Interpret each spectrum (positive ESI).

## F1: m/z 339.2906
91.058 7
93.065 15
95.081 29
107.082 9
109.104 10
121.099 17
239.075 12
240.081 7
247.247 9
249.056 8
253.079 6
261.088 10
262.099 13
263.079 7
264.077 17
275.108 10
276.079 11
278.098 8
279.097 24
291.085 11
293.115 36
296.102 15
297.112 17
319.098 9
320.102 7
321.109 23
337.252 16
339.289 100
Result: Composition C21H39O3+; not identified further. A better scan would help confirm this. Much of the strong signal is not assigned to this ion. Observed at 320 s.

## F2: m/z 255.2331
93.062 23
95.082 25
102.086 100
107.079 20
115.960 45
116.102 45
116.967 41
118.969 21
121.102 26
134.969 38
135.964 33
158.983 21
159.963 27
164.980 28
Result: Composition C16H31O2+; not identified further. A better scan would help confirm this. Much of the strong signal is not assigned to this ion. Observed at 314 s.

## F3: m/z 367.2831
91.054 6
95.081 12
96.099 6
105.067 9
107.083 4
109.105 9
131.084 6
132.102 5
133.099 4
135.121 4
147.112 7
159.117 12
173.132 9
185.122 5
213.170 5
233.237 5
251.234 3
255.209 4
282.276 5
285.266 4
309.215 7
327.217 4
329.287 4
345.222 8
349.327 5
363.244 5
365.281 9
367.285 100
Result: Ion formula probably C20H40NaO4+. Another ion of the same compound would help confirm this. Observed at 329 s.

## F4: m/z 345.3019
93.065 5
95.083 100
96.086 7
97.099 15
99.076 2
107.079 2
109.100 69 C8H13+
110.102 6
111.114 2
123.115 18 C9H15+
137.132 7 C10H17+
151.151 2
215.200 2
235.240 6 C17H31+
236.246 2
253.256 3
271.263 19 C17H35O2+
272.268 3
320.071 2
327.291 95 C20H39O3+
328.295 21
329.290 3
332.048 3
333.042 5
Result: Ion formula probably C20H41O4+. Observed at 327 s.

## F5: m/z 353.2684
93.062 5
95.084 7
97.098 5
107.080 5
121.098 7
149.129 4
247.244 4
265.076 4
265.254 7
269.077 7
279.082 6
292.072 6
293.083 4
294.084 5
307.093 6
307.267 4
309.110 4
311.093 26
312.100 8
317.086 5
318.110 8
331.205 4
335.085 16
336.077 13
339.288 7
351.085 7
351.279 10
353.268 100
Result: Composition C19H38NaO4+; not identified further. Another ion of the same compound would help confirm this. Observed at 316 s.

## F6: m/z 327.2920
93.067 1
95.083 13
96.084 1
97.099 2
103.077 2 C5H11O2+
105.075 1
107.080 2
109.102 6 C8H13+
111.112 1
117.093 2 C6H13O2+
121.097 3
123.111 1
135.123 2
215.206 1
233.235 2
235.244 1 C17H31+
251.246 1
253.257 1
271.264 18 C17H35O2+
272.259 3
273.273 2
289.276 2 C17H37O3+
290.281 1
298.063 1
299.076 2
310.334 1
325.262 1
327.290 100 C20H39O3+ (precursor)
Result: Ion formula probably C20H39O3+. Observed at 328 s.
Ranked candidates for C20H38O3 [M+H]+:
  14% oxiran-2-ylmethyl heptadecanoate, CCCCCCCCCCCCCCCCC(=O)OCC1CO1
  86% other

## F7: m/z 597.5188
95.080 6
115.085 100
116.070 31 C5H10NO2+
133.097 11 C5H13N2O2+
237.223 6 C16H29O+
280.269 5
291.280 7 C19H35N2+
319.273 24 C20H35N2O+
333.292 21
337.287 63 C20H37N2O2+
338.277 47
339.273 14
343.298 18 C19H39N2O3+
344.308 5
351.301 58 C21H39N2O2+
352.293 41
353.293 11
355.297 48 C20H39N2O3+
356.296 18
357.311 19 C20H41N2O3+
369.313 39 C21H41N2O3+
370.308 11
373.304 11 C20H41N2O4+
374.311 5
387.323 15 C21H43N2O4+
579.505 7 C35H67N2O4+
595.417 8
597.519 34 C35H69N2O5+ (precursor)
Result: Composition C35H69N2O5+; not identified further. Observed at 350 s.

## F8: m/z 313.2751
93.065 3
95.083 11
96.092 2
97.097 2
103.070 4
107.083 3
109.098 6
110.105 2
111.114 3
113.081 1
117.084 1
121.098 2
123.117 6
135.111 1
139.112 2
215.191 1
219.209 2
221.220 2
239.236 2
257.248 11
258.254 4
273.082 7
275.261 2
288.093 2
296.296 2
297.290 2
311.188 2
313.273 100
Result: Ion formula probably C19H37O3+. Observed at 313 s.

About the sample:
Source: Streptomyces sp. QL37
Mass spectrometer: microTOF LC
Preparation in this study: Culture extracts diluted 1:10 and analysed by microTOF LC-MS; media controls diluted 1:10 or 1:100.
Study design: Extracts of Streptomyces sp. QL37 wild type, lug gene mutants and strains with lug genes expressed from an ermE promoter were grown on MM and R5 media and analysed alongside media controls and a lugdunomycin standard. The design tests the role of lug genes in lugdunomycin production.
Sample: genotype: wild type; medium: R5 medium
Study: Streptomyces species QL37 standards
Tags: standards, pure compounds
